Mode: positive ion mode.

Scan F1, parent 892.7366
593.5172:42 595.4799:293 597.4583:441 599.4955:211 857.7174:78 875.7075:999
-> Tentative composition C57H98NO6+. This scan alone may not settle the call. Observed at 1555 s.

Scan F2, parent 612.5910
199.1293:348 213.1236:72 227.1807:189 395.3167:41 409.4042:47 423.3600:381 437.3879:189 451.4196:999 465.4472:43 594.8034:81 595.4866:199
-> Tentative composition C38H78NO4+. Much of the strong signal is not assigned to this ion. Observed at 1562 s.

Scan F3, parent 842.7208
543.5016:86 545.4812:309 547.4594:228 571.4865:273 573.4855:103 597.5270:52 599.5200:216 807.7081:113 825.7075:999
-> Tentative composition C53H96NO6+. Much of the strong signal is not assigned to this ion. Observed at 1566 s.

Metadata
Organism: Homo sapiens
Method: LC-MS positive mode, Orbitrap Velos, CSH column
Extract: modified Folch chloroform/methanol
Material: plasma
Project: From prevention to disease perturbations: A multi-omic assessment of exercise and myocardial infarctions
